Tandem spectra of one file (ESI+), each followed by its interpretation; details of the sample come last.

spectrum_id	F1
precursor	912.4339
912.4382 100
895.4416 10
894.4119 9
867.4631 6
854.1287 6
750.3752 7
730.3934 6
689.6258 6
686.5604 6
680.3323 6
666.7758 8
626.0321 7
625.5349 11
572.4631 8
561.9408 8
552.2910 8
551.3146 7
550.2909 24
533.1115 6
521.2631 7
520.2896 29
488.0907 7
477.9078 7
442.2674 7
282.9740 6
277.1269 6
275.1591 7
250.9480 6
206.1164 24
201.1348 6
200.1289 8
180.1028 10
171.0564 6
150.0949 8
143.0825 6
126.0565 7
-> Mass differences fit C6H10O5 to 750.3752. Low-mass fragments fit 126.0565 C6H8NO2+. Elutes at 148 s.

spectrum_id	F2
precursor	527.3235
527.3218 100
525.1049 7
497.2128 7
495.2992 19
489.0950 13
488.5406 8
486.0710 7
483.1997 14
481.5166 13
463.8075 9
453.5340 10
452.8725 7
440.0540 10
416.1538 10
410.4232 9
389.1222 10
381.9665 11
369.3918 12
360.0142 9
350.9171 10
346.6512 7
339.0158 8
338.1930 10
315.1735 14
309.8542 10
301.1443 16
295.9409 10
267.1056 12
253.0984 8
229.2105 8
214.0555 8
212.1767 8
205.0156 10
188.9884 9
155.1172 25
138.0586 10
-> Mass differences fit CH4O to 495.2992. Elutes at 127 s.

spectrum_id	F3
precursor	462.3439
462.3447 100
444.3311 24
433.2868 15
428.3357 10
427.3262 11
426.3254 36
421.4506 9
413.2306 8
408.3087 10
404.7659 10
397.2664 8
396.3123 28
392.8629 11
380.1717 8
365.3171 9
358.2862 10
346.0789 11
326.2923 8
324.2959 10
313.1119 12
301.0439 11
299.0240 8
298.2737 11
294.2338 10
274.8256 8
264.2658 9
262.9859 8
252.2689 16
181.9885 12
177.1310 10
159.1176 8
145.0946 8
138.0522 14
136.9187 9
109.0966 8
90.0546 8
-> Tentative composition C24H48NO7+. Elutes at 314 s.

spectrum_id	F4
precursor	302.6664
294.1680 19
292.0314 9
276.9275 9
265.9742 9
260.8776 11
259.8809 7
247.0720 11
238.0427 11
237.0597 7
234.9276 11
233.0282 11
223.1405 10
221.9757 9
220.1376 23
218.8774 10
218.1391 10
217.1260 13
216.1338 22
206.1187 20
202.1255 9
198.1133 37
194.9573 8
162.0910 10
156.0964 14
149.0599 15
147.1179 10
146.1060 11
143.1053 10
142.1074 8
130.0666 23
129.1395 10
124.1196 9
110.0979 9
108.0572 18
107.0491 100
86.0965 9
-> Low-mass fragments fit 86.0965 C5H12N+. Elutes at 153 s.

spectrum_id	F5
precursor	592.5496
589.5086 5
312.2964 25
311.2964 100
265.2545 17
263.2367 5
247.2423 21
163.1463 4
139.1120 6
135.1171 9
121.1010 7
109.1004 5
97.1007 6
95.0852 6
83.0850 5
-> Low-mass fragments fit 135.1171 C10H15+, 97.1007 C7H13+. Elutes at 571 s.

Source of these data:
Organism: Homo sapiens
Acquired on: impact
Study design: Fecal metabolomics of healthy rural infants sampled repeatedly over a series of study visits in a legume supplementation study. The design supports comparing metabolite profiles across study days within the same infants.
Time: day 12
Material: feces
Clinical group: healthy
Method: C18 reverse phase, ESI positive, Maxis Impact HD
Extract: ethanol-water (9:1)
Project: Malawi Legume Study
Keywords: Stool, metabolomics
Accession: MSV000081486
